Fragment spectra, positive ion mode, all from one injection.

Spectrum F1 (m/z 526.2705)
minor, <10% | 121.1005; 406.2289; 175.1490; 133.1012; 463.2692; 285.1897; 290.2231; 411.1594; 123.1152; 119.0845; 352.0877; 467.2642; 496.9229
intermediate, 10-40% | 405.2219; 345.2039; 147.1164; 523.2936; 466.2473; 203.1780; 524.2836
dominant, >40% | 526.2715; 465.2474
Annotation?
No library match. Formula: undetermined. Precursor loses C2H4O2 to 466.2473. Small ions: 147.1164 C11H15+, 121.1005 C9H13+, 119.0845 C9H11+. Eluted at 6.0 min.

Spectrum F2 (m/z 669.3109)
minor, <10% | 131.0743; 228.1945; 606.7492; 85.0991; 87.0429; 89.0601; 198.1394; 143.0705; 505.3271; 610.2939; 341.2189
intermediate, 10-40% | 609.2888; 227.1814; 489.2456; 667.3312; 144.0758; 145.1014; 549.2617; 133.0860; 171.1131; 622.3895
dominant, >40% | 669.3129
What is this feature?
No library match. Formula: undetermined. Precursor loses C2H4O2 to 609.2888, C6H12O6 to 489.2456. Small ions: 145.1014 C11H13+, 144.0758 C5H10N3O2+, 143.0705 C7H11O3+, 89.0601 C4H9O2+. Often a marker: 89.0601 (polyethylene glycol unit); isomers are possible. Eluted at 5.8 min.

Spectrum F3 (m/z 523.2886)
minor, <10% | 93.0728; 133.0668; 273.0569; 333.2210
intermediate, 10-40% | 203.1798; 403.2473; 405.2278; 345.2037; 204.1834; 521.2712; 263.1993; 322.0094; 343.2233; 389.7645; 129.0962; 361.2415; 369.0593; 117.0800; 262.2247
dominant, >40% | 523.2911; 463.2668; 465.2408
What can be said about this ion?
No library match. Formula: undetermined. Precursor loses C2H4O2 to 463.2668, C6H12O6 to 343.2233. Eluted at 5.9 min.

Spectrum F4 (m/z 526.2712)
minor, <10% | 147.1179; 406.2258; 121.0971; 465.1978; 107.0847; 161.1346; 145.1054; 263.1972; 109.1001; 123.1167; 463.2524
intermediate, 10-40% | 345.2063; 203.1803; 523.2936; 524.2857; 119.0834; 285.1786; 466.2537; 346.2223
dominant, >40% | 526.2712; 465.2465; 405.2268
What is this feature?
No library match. Formula: undetermined. Small ions: 123.1167 C9H15+, 121.0971 C4H13N2O2+, 107.0847 C8H11+. Eluted at 5.9 min.

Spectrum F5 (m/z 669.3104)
minor, <10% | 549.2641 [C27H42NaO10+]; 667.3269; 145.1026; 228.1832; 429.2267; 489.2475 [C25H38NaO8+]; 157.1015 [C12H13+]; 550.2748; 341.2126; 359.2203; 129.0709; 490.2437; 119.0879; 143.0818; 610.2961; 666.4537; 265.1640 [C12H25O6+]; 133.0882; 619.9099
intermediate, 10-40% | 227.1798 [C17H23+]; 609.2876 [C29H46NaO12+ (C2H4O2 lost)]
dominant, >40% | 669.3096 [C31H50NaO14+ (precursor)]
Annotation?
Best ion formula, uncertain: C31H50NaO14+. Confidence 0.71. Eluted at 5.9 min.

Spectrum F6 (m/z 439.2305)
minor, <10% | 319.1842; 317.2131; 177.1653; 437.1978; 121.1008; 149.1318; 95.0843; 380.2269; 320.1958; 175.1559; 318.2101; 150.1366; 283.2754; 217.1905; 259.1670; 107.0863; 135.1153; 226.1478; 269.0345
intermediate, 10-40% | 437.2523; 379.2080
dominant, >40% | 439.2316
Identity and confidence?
Best ion formula, uncertain: C21H36NaO8+. Eluted at 5.8 min.

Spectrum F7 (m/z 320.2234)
minor, <10% | 155.1419 [C10H19O+]; 303.2296; 144.8560; 121.0866; 85.1031; 123.1179; 314.1103; 171.1183; 252.2617; 109.1022; 304.2166; 166.0551; 205.1610; 302.2031; 135.1133; 318.2971; 168.0804; 131.0558
intermediate, 10-40% | 167.0911; 320.2209 [C19H30NO3+ (precursor)]
dominant, >40% | 166.0865 [C9H12NO2+]; 120.0812 [C8H10N+]
Best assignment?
Best ion formula, uncertain: C19H30NO3+. This scan alone may not settle the call. Confidence 0.78. Eluted at 5.8 min.
Chance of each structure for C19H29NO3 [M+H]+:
- Phe-C10:0, CCCCCCCCCC(=O)NC(Cc1ccccc1)C(=O)O 10%
- not listed 90%

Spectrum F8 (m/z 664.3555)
minor, <10% | 119.0841; 185.0323; 662.3353; 309.1942; 489.2392; 322.8474; 143.0848 [C11H11+]; 661.8997
intermediate, 10-40% | 228.1807; 287.2000 [C19H27O2+]; 664.3479 [C31H54NO14+ (precursor)]; 347.2072 [C17H31O7+]; 527.2868; 359.2287; 95.0848 [C7H11+]; 609.2997 [C27H47NO14+•]; 121.1000 [C9H13+]; 171.1159 [C13H15+]; 129.0693 [C10H9+]; 549.2722
dominant, >40% | 227.1777; 587.3076 [C29H47O12+ (C2H7NO2 lost)]
Annotation?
Best ion formula, uncertain: C31H54NO14+. Another ion of the same compound would help confirm this. Confidence 0.75. Eluted at 5.9 min.

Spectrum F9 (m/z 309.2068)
minor, <10% | 155.0229; 151.1094; 153.0695 [C12H9+]; 83.0512; 93.0700 [C7H9+]; 104.0689; 151.8904; 166.0958; 237.0986; 280.7158; 95.0432; 304.0877; 105.0678; 133.0843; 275.2037; 193.1209 [C12H17O2+]; 121.0994
intermediate, 10-40% | 292.1947; 165.1216; 189.0304
dominant, >40% | 291.1948 [C18H27O3+ (H2O lost)]; 165.0877
What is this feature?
Ion C18H29O4+, likely [M+H]+ of C18H28O4; structure open. This scan alone may not settle the call. Confidence 0.71. Eluted at 5.9 min.

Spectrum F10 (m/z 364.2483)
minor, <10% | 153.1277 [C10H17O+]; 257.1935; 165.0142; 223.1732; 182.1059; 307.1683; 131.0862 [C10H11+]; 195.0406; 318.2485; 240.9803; 345.2520; 353.1114
intermediate, 10-40% | 137.0817; 165.0551 [C9H9O3+]; 171.1445; 184.0918; 362.2682; 83.0879
dominant, >40% | 136.0755 [C8H10NO+]; 182.0800 [C9H12NO3+]
Identity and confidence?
Likely N-Dodecanoyl-Tyrosine, CCCCCCCCCCCC(=O)NC(Cc1ccc(O)cc1)C(=O)O or a close isomer (C21H33NO4, [M+H]+). Confidence 0.71. Eluted at 5.8 min.
Chance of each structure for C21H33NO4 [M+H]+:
- N-Dodecanoyl-Tyrosine, CCCCCCCCCCCC(=O)NC(Cc1ccc(O)cc1)C(=O)O 32%
- not listed 68%

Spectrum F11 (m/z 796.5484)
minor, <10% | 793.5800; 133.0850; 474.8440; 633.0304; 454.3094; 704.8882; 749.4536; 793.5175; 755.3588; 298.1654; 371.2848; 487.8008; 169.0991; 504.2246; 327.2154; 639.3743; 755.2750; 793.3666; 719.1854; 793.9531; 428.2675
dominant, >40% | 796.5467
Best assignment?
Best ion formula, uncertain: C42H80NNaO9P+. Another ion of the same compound would help confirm this. Eluted at 5.9 min.

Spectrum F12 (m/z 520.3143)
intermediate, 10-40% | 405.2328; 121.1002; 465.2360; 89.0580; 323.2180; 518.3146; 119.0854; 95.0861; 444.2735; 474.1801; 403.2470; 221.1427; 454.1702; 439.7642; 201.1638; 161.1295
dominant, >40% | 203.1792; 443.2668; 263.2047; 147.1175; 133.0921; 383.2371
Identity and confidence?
Best ion formula, uncertain: C25H46NO10+. This scan alone may not settle the call. Eluted at 6.0 min.

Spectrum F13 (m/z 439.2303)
minor, <10% | 437.2535; 259.1664 [C15H24NaO2+]; 319.1892; 121.0998; 177.1647; 437.2157; 380.2139; 317.2137; 79.0555; 135.1208; 423.3347; 111.1204; 95.0900; 125.1099; 296.2635; 318.2214; 146.1395; 283.2697; 395.9317; 396.3349
intermediate, 10-40% | 379.2103
dominant, >40% | 439.2305 [C21H36NaO8+ (precursor)]
What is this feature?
Best ion formula, uncertain: C21H36NaO8+. This scan alone may not settle the call. Confidence 0.87. Eluted at 5.8 min.

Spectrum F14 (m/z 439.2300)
minor, <10% | 437.2491; 319.1883; 177.1624; 380.2129; 259.1692; 317.2042; 437.1776; 81.0704 [C6H9+]; 135.1188; 107.0824; 297.2007; 89.0622; 341.2712; 95.0847 [C7H11+]; 320.1906; 109.1011 [C8H13+]; 161.0899; 377.2271 [C20H34NaO5+ (CH2O3 lost)]; 427.3228; 437.1306
intermediate, 10-40% | 379.2092 [C19H32NaO6+ (C2H4O2 lost)]
dominant, >40% | 439.2298 [C21H36NaO8+ (precursor)]
Annotation?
Best ion formula, uncertain: C21H36NaO8+. This scan alone may not settle the call. Confidence 0.81. Eluted at 5.8 min.

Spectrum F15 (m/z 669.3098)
minor, <10% | 549.2639 [C27H42NaO10+]; 667.3227; 610.2917; 489.2457 [C25H38NaO8+]; 287.1974 [C17H28NaO2+]; 228.1833; 429.2185; 89.0574; 185.1325 [C14H17+]; 171.1161 [C13H15+]; 367.2215; 588.3080; 327.1968; 157.1073; 309.1879; 369.1982; 177.1188; 178.1145; 620.4151
intermediate, 10-40% | 609.2894; 227.1785 [C17H23+]
dominant, >40% | 669.3083 [C31H50NaO14+ (precursor)]
What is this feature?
Best ion formula, uncertain: C31H50NaO14+. Confidence 0.71. Eluted at 5.9 min.

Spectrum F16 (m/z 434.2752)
minor, <10% | 79.0545 [C6H7+]
intermediate, 10-40% | 298.2095; 121.1014 [C9H13+]; 238.1888; 107.0856 [C8H11+]; 178.1659; 81.0676; 295.2263 [C18H31O3+]; 235.2047 [C16H27O+]; 110.1030; 195.1825; 358.2329; 319.1872; 375.2252; 179.1711; 379.2043; 95.0840; 105.0686
dominant, >40% | 177.1648; 297.2044 [C17H29O4+]; 357.2255 [C19H33O6+ (C2H7NO2 lost)]; 237.1846 [C15H25O2+]
Identity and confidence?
Ion C21H40NO8+, likely [M+NH4]+ of C21H36O8; structure open. Class: Carboxylic acids and derivatives. Confidence 0.94. Eluted at 5.8 min.
Chance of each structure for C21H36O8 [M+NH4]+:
- [7-acetyloxy-4,4-bis(3-acetyloxypropyl)heptyl] acetate, CC(=O)OCCCC(CCCOC(C)=O)(CCCOC(C)=O)CCCOC(C)=O 7%
- [(2S,3S,4R)-2,3,4-triacetyloxytridecyl] acetate, CCCCCCCCCC(OC(C)=O)C(OC(C)=O)C(COC(C)=O)OC(C)=O 5%
- not listed 88%

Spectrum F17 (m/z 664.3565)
minor, <10% | 345.2077; 387.2189; 348.2182 [C20H30NO4+]; 276.1627; 265.1566; 359.2265; 232.1516
intermediate, 10-40% | 347.2184; 228.1849; 588.3162 [C29H48O12+•]; 609.2794; 185.1318 [C14H17+]; 287.2026; 549.2618; 133.0852; 173.1345; 489.2453; 121.1011 [C9H13+]; 664.3513 [C31H54NO14+ (precursor)]; 171.1203
dominant, >40% | 227.1802 [C17H23+]; 587.3055 [C29H47O12+ (C2H7NO2 lost)]
Annotation?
Best ion formula, uncertain: C31H54NO14+. Another ion of the same compound would help confirm this. Confidence 0.73. Eluted at 5.9 min.

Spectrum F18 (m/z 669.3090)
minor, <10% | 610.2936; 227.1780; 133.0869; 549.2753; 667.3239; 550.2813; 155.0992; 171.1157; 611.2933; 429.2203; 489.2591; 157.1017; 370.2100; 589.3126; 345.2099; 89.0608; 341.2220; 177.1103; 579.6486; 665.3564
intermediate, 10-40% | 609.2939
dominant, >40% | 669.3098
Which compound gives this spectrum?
Best ion formula, uncertain: C31H50NaO14+. This scan alone may not settle the call. Eluted at 5.9 min.

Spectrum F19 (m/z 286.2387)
minor, <10% | 137.1444; 85.1018 [C6H13+]; 268.2027; 184.1992; 147.0534; 278.0880; 111.0800; 118.0874; 165.1373; 230.2130; 266.1450; 268.2315
intermediate, 10-40% | 155.1414; 240.2334; 133.1047
dominant, >40% | 132.1024 [C6H14NO2+]; 86.0960 [C5H12N+]
What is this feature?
Ion C16H32NO3+, likely [M+H]+ of C16H31NO3; structure open. This scan alone may not settle the call. Confidence 0.89. Eluted at 5.8 min.
Chance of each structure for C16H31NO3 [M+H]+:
- Leu-C10:0, CCCCCCCCCC(=O)NC(CC(C)C)C(=O)O 30%
- 2-(decanoylamino)hexanoic acid, CCCCCCCCCC(=O)NC(CCCC)C(=O)O 11%
- not listed 59%

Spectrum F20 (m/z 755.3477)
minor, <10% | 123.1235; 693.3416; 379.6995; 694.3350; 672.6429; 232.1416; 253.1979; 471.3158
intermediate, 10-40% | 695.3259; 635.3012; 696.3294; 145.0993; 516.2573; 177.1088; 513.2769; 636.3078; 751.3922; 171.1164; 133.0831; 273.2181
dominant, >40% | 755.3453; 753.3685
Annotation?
Best ion formula, uncertain: C35H56NaO16+. Another ion of the same compound would help confirm this. Eluted at 5.9 min.

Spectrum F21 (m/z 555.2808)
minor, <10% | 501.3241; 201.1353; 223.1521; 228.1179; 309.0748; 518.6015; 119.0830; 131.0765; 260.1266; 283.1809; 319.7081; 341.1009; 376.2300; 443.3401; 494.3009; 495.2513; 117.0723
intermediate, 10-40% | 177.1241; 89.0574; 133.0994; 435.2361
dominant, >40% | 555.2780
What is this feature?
Best ion formula, uncertain: C26H44NaO11+. This scan alone may not settle the call. Eluted at 5.9 min.

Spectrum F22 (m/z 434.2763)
minor, <10% | 295.2390; 93.0694 [C7H9+]; 113.0017; 178.1685; 315.1934 [C20H27O3+]; 105.0682; 197.0246; 237.1894; 149.1147; 327.6967
intermediate, 10-40% | 377.2270; 135.1148; 99.0799 [C6H11O+]; 121.1020; 107.0871; 91.0544 [C7H7+]; 358.2258; 81.0697 [C6H9+]; 432.2656
dominant, >40% | 177.1627 [C13H21+]; 357.2316; 297.2041 [C17H29O4+]
What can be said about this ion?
Composition C21H40NO8+; not identified further. This scan alone may not settle the call. Confidence 0.93. Eluted at 5.9 min.

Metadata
Organism or sample type: Homo sapiens
Instrument: maXis
Study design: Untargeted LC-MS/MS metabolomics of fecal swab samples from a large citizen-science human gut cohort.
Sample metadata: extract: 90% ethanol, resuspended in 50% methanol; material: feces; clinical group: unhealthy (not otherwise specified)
Study: AmericanGut3K dataset
Tags: Fecal
MassIVE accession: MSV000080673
